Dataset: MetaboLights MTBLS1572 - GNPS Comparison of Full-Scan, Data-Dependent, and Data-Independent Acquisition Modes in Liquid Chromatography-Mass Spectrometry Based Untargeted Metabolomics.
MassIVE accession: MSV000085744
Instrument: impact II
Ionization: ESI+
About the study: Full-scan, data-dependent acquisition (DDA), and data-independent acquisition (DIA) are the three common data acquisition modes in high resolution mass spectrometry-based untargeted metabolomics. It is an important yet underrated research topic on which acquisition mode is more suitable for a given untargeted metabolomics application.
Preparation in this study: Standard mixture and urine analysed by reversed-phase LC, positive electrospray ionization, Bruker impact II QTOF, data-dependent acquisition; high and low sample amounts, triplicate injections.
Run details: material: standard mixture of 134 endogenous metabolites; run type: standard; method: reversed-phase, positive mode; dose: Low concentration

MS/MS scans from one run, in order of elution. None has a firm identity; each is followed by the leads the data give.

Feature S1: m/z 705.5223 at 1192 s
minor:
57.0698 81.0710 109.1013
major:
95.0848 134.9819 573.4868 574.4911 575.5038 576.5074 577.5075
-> Not annotated.

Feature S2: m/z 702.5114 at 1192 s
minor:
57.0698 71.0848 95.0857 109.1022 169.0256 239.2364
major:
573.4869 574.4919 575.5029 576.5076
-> [M+NH4]+ of C38H69O8P; a weak lead is CCC=CCC=CCC=CCCCCCCCC(=O)OC(COC(=O)CCCCCCCCCCCCCCC)COP(=O)(O)OC or something close to it. Likely class: Glycerophospholipids. This scan alone may not settle the call.
Structure candidates for C38H69O8P [M+NH4]+, most likely first: CCC=CCC=CCC=CCCCCCCCC(=O)OC(COC(=O)CCCCCCCCCCCCCCC)COP(=O)(O)OC, p=0.67 | not listed, p=0.33
Peaks: 575.5029: C37H67O4+ (CH6NO4P lost) | 239.2364: C16H31O+ | 169.0256: C4H10O5P+ | 109.1022: C8H13+ | 95.0857: C7H11+ | 71.0848: C5H11+ | 57.0698: C4H9+

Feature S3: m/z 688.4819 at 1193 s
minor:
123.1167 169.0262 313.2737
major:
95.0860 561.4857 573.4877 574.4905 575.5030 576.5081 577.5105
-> No confident match or formula.

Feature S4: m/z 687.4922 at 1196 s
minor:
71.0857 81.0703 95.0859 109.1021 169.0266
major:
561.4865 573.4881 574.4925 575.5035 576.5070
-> Ion formula probably C38H72O8P+. Another ion of the same compound would help confirm this.
Peaks: 575.5035: C37H67O4+ (CH5O4P lost) | 573.4881: C37H65O4+ (CH7O4P lost) | 169.0266: C4H10O5P+ | 109.1021: C8H13+ | 95.0859: C7H11+ | 81.0703: C6H9+ | 71.0857: C5H11+

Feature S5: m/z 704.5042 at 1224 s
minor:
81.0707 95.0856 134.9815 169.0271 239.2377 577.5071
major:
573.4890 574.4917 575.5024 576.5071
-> Candidate ion formulas, none certain: C41H71NO6P+ 0.19.

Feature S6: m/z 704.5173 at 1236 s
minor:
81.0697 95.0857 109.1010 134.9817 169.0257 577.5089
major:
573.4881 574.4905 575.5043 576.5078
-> Ion formula probably C38H75NO8P+. This scan alone may not settle the call.
Structure candidates for C38H71O8P [M+NH4]+, most likely first: CCCCCC=CCC=CCCCCCCCC(=O)OC(COC(=O)CCCCCCCCCCCCCCC)COP(=O)(O)OC, p=0.18 | CCCCCC=CCC=CCCCCCCCCCC(=O)OC(COC(=O)CCCCCCCCCCCCC)COP(=O)(O)OC, p=0.06 | CCCCCC=CCC=CCCCCCCCCCCCC(=O)OC(COC(=O)CCCCCCCCCCC)COP(=O)(O)OC, p=0.04 | not listed, p=0.72
Peaks: 575.5043: C37H67O4+ (CH8NO4P lost) | 573.4881: C37H65O4+ (CH10NO4P lost) | 169.0257: C4H10O5P+ | 109.1010: C8H13+ | 95.0857: C7H11+ | 81.0697: C6H9+

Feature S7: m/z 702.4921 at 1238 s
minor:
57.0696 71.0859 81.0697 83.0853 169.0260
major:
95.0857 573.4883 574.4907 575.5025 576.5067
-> No annotation.

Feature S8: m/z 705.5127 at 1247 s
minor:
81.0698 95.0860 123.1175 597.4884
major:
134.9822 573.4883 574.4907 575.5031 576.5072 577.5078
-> No annotation.

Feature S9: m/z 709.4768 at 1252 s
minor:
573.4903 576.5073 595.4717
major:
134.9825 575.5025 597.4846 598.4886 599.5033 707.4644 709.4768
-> Candidate ion formulas, none certain: C38H71NaO8P+ 0.43.

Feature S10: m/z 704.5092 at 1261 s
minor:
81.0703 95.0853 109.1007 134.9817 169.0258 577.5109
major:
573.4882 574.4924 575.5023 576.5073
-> Candidate ion formulas, none certain: C41H70NO8+ 0.19.

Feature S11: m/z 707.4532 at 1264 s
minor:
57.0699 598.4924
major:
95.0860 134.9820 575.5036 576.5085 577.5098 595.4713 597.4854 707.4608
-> Unassigned.

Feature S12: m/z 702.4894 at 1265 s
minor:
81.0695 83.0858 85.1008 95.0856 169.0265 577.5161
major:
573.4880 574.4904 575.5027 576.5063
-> Candidate ion formulas, none certain: C41H69NO6P+ 0.09.

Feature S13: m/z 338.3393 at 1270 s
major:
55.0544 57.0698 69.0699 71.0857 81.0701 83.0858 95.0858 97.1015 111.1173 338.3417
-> Tentatively the lipid FA 22:1 amide (C22H43NO, [M+H]+).
Peaks: 338.3417: precursor | 111.1173: C8H15+ | 97.1015: C7H13+ | 95.0858: C7H11+ | 83.0858: C6H11+ | 81.0701: C6H9+ | 71.0857: C5H11+ | 69.0699: C5H9+ | 57.0698: C4H9+ | 55.0544: C4H7+

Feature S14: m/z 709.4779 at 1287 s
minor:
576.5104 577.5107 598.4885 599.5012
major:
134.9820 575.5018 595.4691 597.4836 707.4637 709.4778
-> Ion formula probably C38H71NaO8P+. Another ion of the same compound would help confirm this.
Peaks: 709.4778: precursor | 599.5012: C37H68NaO4+ (CH3O4P lost) | 134.9820: CH5NaO4P+

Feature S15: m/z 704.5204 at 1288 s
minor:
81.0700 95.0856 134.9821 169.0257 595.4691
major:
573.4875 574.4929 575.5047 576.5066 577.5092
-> Ion formula probably C38H75NO8P+.
Structure candidates for C38H71O8P [M+NH4]+, most likely first: CCCCCC=CCC=CCCCCCCCC(=O)OC(COC(=O)CCCCCCCCCCCCCCC)COP(=O)(O)OC, p=0.29 | CCCCCC=CCC=CCCCCCCCCCC(=O)OC(COC(=O)CCCCCCCCCCCCC)COP(=O)(O)OC, p=0.09 | CCCCCC=CCC=CCCCCCCCCCCCC(=O)OC(COC(=O)CCCCCCCCCCC)COP(=O)(O)OC, p=0.07 | not listed, p=0.55
Peaks: 595.4691: C32H68O7P+ (C6H7NO lost) | 575.5047: C37H67O4+ (CH8NO4P lost) | 573.4875: C37H65O4+ (CH10NO4P lost) | 169.0257: C4H10O5P+ | 95.0856: C7H11+ | 81.0700: C6H9+

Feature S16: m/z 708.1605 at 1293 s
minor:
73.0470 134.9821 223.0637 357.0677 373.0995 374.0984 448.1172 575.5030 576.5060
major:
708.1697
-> Not annotated.

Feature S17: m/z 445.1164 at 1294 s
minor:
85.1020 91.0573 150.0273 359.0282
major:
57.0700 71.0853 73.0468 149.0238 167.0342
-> Reads as metal adduct ion.

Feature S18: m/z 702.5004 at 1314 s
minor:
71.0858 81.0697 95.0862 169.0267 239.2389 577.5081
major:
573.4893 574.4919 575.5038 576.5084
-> Candidate ion formulas, none certain: C41H68NO8+ 0.12.

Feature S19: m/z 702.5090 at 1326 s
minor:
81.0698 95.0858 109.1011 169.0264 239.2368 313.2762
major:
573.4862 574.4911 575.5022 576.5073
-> Candidate ion formulas, none certain: C38H73NO8P+ 0.28.

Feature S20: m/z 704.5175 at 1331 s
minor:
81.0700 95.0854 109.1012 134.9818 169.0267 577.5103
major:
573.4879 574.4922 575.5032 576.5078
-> Ion formula probably C38H75NO8P+. Likely class: Glycerophospholipids. This scan alone may not settle the call.
Peaks: 575.5032: C37H67O4+ (CH8NO4P lost) | 573.4879: C37H65O4+ (CH10NO4P lost) | 109.1012: C8H13+ | 95.0854: C7H11+ | 81.0700: C6H9+

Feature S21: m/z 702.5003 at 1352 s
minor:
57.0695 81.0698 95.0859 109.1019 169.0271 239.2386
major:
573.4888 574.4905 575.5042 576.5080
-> Candidate ion formulas, none certain: C41H68NO8+ 0.13.

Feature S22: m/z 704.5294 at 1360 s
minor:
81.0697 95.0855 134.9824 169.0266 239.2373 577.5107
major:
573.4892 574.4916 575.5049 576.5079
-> Ion formula probably C38H75NO8P+.
Structure candidates for C38H71O8P [M+NH4]+, most likely first: CCCCCC=CCC=CCCCCCCCC(=O)OC(COC(=O)CCCCCCCCCCCCCCC)COP(=O)(O)OC, p=0.29 | CCCCCC=CCC=CCCCCCCCCCC(=O)OC(COC(=O)CCCCCCCCCCCCC)COP(=O)(O)OC, p=0.09 | CCCCCC=CCC=CCCCCCCCCCCCC(=O)OC(COC(=O)CCCCCCCCCCC)COP(=O)(O)OC, p=0.07 | not listed, p=0.55
Peaks: 575.5049: C37H67O4+ (CH8NO4P lost) | 573.4892: C37H65O4+ (CH10NO4P lost) | 239.2373: C16H31O+ | 169.0266: C4H10O5P+ | 95.0855: C7H11+ | 81.0697: C6H9+

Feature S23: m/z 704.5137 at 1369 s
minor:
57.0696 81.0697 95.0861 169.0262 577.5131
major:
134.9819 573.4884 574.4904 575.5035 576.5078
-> Candidate ion formulas, none certain: C41H70NO8+ 0.33.

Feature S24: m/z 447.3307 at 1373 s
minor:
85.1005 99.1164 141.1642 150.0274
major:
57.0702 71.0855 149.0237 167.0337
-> Not annotated.

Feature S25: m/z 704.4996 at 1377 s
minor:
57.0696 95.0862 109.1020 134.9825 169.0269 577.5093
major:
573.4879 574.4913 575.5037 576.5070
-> No confident match or formula.

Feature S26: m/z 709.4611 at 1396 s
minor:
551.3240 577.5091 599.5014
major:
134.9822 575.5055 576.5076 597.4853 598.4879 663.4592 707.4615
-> Mass differences fit CH2O2 to 663.4592.

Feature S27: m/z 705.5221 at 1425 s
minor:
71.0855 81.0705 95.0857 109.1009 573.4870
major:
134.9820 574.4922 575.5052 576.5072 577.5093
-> Not annotated.

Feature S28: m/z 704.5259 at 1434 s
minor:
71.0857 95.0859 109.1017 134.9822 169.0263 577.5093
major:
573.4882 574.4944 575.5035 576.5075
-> Ion formula probably C38H75NO8P+. This scan alone may not settle the call.
Peaks: 575.5035: C37H67O4+ (CH8NO4P lost) | 573.4882: C37H65O4+ (CH10NO4P lost) | 169.0263: C4H10O5P+ | 109.1017: C8H13+ | 95.0859: C7H11+ | 71.0857: C5H11+

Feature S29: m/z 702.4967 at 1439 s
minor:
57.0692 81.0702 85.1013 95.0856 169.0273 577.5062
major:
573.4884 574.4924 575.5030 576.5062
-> Candidate ion formulas, none certain: C41H68NO8+ 0.21.

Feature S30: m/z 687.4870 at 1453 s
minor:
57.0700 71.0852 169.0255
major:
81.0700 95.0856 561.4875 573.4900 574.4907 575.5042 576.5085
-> Unknown.

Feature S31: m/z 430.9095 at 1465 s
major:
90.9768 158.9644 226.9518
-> Reads as inorganic or metal-containing ion.

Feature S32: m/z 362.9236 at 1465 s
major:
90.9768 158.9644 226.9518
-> Reads as inorganic or metal-containing ion.

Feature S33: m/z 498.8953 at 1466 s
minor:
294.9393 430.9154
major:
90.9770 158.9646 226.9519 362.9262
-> Reads as inorganic or metal-containing ion.

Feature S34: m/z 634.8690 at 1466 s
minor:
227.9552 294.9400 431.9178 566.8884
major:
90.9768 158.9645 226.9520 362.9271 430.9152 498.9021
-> Reads as inorganic or metal-containing ion.
